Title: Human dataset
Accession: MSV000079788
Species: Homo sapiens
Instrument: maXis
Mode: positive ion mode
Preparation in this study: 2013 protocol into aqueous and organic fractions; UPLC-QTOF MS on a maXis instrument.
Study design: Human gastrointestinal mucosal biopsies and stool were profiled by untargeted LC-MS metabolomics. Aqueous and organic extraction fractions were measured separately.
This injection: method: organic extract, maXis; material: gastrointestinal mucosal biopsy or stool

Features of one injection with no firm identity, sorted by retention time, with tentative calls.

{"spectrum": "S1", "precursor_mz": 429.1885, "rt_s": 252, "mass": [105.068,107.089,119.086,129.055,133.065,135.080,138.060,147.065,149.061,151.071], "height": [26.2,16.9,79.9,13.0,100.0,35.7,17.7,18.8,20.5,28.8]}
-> Composition C24H29O7+; not identified further. A better scan would help confirm this.

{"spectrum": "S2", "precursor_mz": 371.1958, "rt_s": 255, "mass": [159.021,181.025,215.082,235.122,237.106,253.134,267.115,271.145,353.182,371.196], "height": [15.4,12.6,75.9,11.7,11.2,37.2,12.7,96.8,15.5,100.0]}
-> Best ion formula, uncertain: C21H27N2O4+. A better scan would help confirm this.

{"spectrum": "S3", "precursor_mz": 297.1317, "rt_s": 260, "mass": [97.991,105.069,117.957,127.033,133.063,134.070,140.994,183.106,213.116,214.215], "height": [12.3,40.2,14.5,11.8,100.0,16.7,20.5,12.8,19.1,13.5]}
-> Best ion formula, uncertain: C15H21O6+. A better scan would help confirm this. Some main peaks are unassigned, so the spectrum may be mixed.

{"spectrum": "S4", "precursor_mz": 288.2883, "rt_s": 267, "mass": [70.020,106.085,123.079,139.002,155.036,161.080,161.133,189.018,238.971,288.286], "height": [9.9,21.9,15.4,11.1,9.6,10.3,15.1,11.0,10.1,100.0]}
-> Best ion formula, uncertain: C17H38NO2+.

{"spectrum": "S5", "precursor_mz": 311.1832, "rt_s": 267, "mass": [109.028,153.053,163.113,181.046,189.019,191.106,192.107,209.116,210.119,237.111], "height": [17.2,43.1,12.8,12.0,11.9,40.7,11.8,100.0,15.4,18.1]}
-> Best ion formula, uncertain: C17H27O5+. A better scan would help confirm this. Estimated probability 0.75.
Annotated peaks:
- 109.028 C6H5O2+
- 153.053 C8H9O3+ loss of C9H18O2
- 191.106 C12H15O2+ loss of C5H12O3
- 209.116 C12H17O3+ loss of C5H10O2
- 237.111 C13H17O4+ loss of C4H10O

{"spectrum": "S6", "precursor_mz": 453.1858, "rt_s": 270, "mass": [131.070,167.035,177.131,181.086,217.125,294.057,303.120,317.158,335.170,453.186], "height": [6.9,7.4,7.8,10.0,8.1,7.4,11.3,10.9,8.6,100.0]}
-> Best ion formula, uncertain: C24H30NaO7+. A better scan would help confirm this.

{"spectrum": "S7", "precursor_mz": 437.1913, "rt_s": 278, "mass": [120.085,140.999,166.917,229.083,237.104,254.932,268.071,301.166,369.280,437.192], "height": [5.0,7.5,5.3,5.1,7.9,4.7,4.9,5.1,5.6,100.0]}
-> Best ion formula, uncertain: C24H30NaO6+. A better scan would help confirm this.

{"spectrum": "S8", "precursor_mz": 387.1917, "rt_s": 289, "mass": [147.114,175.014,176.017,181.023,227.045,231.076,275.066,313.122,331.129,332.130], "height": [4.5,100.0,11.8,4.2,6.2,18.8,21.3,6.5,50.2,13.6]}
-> Best ion formula, uncertain: C19H32O6P+. Estimated probability 0.66.
Annotated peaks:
- 175.014 C6H8O4P+
- 227.045 C10H12O4P+ loss of C9H20O2
- 231.076 C10H16O4P+ loss of C9H16O2
- 275.066 C11H16O6P+ loss of C8H16
- 331.129 C15H24O6P+ loss of C4H8
Structure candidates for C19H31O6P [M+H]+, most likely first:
- CC(C)(C)c1ccc(OP2(=O)OCC(CO)(CO)CO2)c(C(C)(C)C)c1 (in silico), p=18%
- other, p=82%

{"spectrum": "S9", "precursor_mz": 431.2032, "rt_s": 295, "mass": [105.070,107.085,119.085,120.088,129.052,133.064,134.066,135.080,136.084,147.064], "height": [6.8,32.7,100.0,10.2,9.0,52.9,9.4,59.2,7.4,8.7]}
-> Best ion formula, uncertain: C24H31O7+. Estimated probability 0.58.
Annotated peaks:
- 105.070 C8H9+
- 107.085 C8H11+
- 119.085 C9H11+
- 133.064 C9H9O+
- 135.080 C9H11O+
- 147.064 C6H11O4+

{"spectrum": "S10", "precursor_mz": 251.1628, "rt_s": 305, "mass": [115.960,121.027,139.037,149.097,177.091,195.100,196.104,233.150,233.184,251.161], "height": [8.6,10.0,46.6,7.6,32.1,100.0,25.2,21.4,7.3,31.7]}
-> Ion C15H23O3+, likely [M+H]+ of C15H22O3; structure open. A better scan would help confirm this. Estimated probability 0.74.
Annotated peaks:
- 121.027 C7H5O2+ loss of C8H18O
- 139.037 C7H7O3+ loss of C8H16
- 177.091 C11H13O2+ loss of C4H10O
- 195.100 C11H15O3+ loss of C4H8
- 251.161 C15H23O3+ precursor

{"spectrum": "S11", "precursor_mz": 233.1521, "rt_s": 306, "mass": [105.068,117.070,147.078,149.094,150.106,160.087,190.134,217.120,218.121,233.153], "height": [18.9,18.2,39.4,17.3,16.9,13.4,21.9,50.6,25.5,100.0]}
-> Best ion formula, uncertain: C15H21O2+. Some main peaks are unassigned, so the spectrum may be mixed.

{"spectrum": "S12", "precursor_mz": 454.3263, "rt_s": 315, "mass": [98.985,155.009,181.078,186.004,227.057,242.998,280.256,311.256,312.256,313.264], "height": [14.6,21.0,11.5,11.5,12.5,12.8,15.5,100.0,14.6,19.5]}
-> Best ion formula, uncertain: C22H49NO6P+. A better scan would help confirm this. Estimated probability 0.76.
Annotated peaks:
- 155.009 C3H8O5P+
- 311.256 C19H35O3+ loss of C3H14NO3P

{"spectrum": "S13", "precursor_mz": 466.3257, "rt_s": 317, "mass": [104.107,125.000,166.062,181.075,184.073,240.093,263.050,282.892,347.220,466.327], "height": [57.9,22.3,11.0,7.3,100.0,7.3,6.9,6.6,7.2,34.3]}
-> Likely the lipid LPC O-15:1 (C23H48NO6P, [M+H]+). A better scan would help confirm this. Estimated probability 0.71.
Annotated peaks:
- 104.107 C5H14NO+
- 125.000 C2H6O4P+
- 166.062 C5H13NO3P+
- 466.327 C23H49NO6P+ precursor

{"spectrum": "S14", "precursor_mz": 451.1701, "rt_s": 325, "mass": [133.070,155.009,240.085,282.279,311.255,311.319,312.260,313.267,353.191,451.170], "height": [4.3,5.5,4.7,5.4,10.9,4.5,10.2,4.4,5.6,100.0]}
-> Best ion formula, uncertain: C24H28NaO7+. Another ion of the same compound would help confirm this.

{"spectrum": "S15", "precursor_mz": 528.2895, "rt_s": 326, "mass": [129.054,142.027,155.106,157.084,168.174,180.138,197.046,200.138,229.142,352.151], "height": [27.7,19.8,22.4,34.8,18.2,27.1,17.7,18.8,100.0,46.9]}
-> Best ion formula, uncertain: C23H47NO10P+. Estimated probability 0.65.
Annotated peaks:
- 129.054 C6H9O3+
- 155.106 C9H15O2+
- 157.084 C8H13O3+
- 168.174 C11H22N+
- 180.138 C11H18NO+
- 197.046 C12H7NO2+•
- 229.142 C12H21O4+
- 352.151 C14H27NO7P+ loss of C9H20O3

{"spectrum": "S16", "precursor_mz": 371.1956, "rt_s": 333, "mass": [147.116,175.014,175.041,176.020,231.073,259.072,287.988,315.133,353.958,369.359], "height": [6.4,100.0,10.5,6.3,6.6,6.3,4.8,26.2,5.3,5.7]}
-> Best ion formula, uncertain: C21H27N2O4+. A better scan would help confirm this.

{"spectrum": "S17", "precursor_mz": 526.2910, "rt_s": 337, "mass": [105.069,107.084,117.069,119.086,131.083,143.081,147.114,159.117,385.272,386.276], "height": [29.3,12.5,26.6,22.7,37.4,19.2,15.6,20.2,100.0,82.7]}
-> Composition C27H45NO7P+; not identified further.

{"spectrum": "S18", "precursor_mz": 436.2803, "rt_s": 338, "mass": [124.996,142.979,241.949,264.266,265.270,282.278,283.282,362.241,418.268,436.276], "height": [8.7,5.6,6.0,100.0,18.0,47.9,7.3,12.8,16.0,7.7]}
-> Best ion formula, uncertain: C21H43NO6P+. Estimated probability 0.90.
Annotated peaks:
- 264.266 C18H34N+ loss of C3H9O6P
- 282.278 C18H36NO+ loss of C3H7O5P
- 362.241 C18H37NO4P+ loss of C3H6O2
- 418.268 C21H41NO5P+ loss of H2O
- 436.276 C21H43NO6P+ precursor

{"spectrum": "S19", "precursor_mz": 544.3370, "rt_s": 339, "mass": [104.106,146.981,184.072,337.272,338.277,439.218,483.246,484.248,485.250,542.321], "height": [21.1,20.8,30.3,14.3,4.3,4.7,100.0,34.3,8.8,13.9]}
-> Composition C28H51NO7P+; not identified further. Some main peaks are unassigned, so the spectrum may be mixed.

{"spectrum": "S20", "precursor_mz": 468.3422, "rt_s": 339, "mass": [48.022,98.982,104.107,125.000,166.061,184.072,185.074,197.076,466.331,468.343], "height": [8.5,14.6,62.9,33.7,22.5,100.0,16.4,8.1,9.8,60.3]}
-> A weak lead: LPC O-15:0, C23H50NO6P, [M+H]+. Estimated probability 0.61.
Annotated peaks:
- 104.107 C5H14NO+
- 125.000 C2H6O4P+
- 166.061 C5H13NO3P+
- 468.343 C23H51NO6P+ precursor

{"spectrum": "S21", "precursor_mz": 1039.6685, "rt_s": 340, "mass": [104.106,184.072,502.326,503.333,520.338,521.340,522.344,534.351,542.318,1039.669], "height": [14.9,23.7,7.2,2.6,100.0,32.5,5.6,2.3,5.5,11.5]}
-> Best ion formula, uncertain: C52H101N2O14P2+. Some main peaks are unassigned, so the spectrum may be mixed.

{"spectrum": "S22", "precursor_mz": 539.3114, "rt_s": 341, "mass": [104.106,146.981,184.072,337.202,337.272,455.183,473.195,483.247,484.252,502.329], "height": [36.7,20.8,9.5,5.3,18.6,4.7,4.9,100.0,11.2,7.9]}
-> Neutral losses: C4H8 to 483.247. By mass alone: 104.106 C5H14NO+. Possible markers: 104.106 (choline).

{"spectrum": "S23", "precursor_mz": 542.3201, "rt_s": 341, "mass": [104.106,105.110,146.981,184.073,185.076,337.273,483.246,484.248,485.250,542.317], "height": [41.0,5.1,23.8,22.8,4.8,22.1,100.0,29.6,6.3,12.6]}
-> Ion C26H50NNaO7P+, likely [M+Na]+ of C26H50NO7P; structure open. Likely class: Glycerophospholipids. Estimated probability 0.97.
Annotated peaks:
- 104.106 C5H14NO+
- 146.981 C2H5NaO4P+
- 337.273 C21H37O3+
- 483.246 C23H41NaO7P+ loss of C3H9N
- 542.317 C26H50NNaO7P+ precursor

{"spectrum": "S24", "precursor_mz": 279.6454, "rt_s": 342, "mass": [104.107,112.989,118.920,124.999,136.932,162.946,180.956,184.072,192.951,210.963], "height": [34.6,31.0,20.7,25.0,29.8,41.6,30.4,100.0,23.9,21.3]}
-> Unassigned.

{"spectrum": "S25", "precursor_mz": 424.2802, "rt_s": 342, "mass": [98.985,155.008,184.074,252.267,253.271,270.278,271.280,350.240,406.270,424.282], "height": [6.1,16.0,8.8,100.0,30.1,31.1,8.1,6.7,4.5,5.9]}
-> Best ion formula, uncertain: C20H43NO6P+. A better scan would help confirm this. Estimated probability 0.77.
Annotated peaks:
- 252.267 C17H34N+ loss of C3H9O6P
- 270.278 C17H36NO+ loss of C3H7O5P
- 406.270 C20H41NO5P+ loss of H2O
- 424.282 C20H43NO6P+ precursor

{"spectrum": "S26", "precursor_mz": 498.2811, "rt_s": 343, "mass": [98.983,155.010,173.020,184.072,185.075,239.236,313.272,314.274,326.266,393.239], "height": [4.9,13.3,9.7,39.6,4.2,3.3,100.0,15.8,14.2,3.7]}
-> A weak lead: LPS 16:0, C22H44NO9P, [M+H]+. Estimated probability 0.57.
Annotated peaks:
- 98.983 H4O4P+
- 155.010 C3H8O5P+
- 173.020 C3H10O6P+
- 313.272 C19H37O3+ loss of C3H8NO6P
- 326.266 C19H36NO3+ loss of C3H9O6P

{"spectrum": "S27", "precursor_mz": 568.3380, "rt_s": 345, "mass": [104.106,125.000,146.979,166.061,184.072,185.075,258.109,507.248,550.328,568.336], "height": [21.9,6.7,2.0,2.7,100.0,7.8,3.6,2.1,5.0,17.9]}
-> Likely the lipid LPC 22:6 (C30H50NO7P, [M+H]+). Estimated probability 0.86.
Annotated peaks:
- 104.106 C5H14NO+
- 125.000 C2H6O4P+
- 550.328 C30H49NO6P+ loss of H2O
- 568.336 C30H51NO7P+ precursor

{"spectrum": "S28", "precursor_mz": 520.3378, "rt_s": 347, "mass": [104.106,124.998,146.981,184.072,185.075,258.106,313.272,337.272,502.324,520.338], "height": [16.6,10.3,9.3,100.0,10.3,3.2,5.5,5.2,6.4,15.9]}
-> Ion C26H51NO7P+, likely [M+H]+ of C26H50NO7P; structure open. Estimated probability 0.95.
Annotated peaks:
- 104.106 C5H14NO+
- 313.272 C19H37O3+
- 337.272 C21H37O3+ loss of C5H14NO4P
- 502.324 C26H49NO6P+ loss of H2O
- 520.338 C26H51NO7P+ precursor

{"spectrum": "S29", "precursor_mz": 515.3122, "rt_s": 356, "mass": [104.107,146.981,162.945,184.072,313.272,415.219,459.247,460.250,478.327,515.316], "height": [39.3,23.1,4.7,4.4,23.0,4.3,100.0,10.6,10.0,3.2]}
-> Best ion formula, uncertain: C26H47N2O6S+. Another ion of the same compound would help confirm this. Some main peaks are unassigned, so the spectrum may be mixed.

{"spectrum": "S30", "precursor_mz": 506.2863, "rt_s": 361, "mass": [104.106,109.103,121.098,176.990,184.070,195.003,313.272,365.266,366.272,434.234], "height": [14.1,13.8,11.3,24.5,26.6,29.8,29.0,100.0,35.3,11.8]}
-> Best ion formula, uncertain: C24H45NO8P+. A better scan would help confirm this.

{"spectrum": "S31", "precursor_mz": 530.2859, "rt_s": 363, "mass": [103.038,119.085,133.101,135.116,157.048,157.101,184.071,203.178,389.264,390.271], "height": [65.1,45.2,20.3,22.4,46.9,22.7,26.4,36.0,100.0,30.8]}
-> Composition C26H45NO8P+; not identified further. Estimated probability 0.98.
Annotated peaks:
- 103.038 C4H7O3+
- 119.085 C9H11+
- 135.116 C10H15+
- 157.048 C7H9O4+
- 157.101 C12H13+
- 203.178 C15H23+

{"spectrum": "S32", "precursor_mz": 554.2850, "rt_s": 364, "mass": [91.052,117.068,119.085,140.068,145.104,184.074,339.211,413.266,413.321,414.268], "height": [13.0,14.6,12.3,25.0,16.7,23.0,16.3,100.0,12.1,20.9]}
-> Neutral losses: C2H8NO4P to 413.266. By mass alone: 119.085 C9H11+.

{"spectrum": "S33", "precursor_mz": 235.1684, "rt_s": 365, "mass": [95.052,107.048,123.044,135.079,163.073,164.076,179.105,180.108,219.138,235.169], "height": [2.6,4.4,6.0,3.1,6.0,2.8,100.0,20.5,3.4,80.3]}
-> Ion C15H23O2+, likely [M+H]+ of C15H22O2; structure open. A better scan would help confirm this. Estimated probability 0.88.
Annotated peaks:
- 107.048 C7H7O+ loss of C8H16O
- 123.044 C7H7O2+ loss of C8H16
- 179.105 C11H15O2+ loss of C4H8
- 235.169 C15H23O2+ precursor
Structure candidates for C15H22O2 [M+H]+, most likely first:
- CCc1ccc(C(=O)OC(CC)C(C)C)cc1, p=12%
- other, p=88%

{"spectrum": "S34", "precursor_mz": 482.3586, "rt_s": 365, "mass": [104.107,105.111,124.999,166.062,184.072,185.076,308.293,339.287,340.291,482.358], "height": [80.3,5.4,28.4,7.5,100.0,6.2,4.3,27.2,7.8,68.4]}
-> Likely the lipid LPC O-16:0 (C24H52NO6P, [M+H]+). Estimated probability 0.79.
Annotated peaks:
- 104.107 C5H14NO+
- 124.999 C2H6O4P+
- 166.062 C5H13NO3P+
- 339.287 C21H39O3+ loss of C3H14NO3P
- 482.358 C24H53NO6P+ precursor
